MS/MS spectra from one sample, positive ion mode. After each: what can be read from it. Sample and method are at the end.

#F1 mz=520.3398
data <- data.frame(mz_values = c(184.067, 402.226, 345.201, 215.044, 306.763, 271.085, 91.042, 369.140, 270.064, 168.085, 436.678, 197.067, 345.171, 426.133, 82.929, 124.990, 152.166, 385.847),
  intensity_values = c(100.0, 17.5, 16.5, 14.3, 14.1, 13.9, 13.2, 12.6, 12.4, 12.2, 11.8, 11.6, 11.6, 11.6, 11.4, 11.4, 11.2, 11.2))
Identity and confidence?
The ion is C26H51NO7P+. This scan alone may not settle the call. Much of the strong signal is not assigned to this ion. It comes off at 6.1 min.

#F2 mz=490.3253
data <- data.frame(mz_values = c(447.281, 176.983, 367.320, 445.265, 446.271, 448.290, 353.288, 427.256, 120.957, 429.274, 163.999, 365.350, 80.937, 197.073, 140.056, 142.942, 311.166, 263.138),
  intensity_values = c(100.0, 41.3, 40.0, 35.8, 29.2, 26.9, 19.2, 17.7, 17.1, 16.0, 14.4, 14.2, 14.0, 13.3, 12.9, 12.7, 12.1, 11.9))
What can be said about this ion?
Tentative composition C23H50NNaO6P+. Another ion of the same compound would help confirm this. It comes off at 7.0 min.

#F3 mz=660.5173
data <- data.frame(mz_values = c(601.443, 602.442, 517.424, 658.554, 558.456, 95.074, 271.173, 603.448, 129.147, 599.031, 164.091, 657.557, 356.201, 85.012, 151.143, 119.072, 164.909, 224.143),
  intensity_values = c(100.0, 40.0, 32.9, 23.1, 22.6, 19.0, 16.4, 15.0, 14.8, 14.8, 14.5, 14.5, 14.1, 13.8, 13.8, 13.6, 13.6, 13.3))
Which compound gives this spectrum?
Neutral losses: C3H9N to 601.443. Candidate ion formulas, none certain: C40H70NO6+ (score 0.20, explains 55%). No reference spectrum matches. It comes off at 8.3 min.

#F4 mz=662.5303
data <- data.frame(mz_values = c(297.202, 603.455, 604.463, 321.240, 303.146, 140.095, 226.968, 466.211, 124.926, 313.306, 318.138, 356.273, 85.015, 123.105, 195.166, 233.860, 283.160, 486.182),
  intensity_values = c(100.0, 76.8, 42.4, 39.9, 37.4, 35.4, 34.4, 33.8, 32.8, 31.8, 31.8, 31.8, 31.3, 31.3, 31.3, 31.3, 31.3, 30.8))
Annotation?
Neutral losses: C3H9N to 603.455. No formula scored well. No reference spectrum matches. It comes off at 8.8 min.

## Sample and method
Source: Porites
Mass spectrometer: maXis
Study design: Coral (Porites) samples were collected to allow 3D visualization of the coral metabolome.
Sample: material: coral tissue
Study: 3D Coral Metabolomics
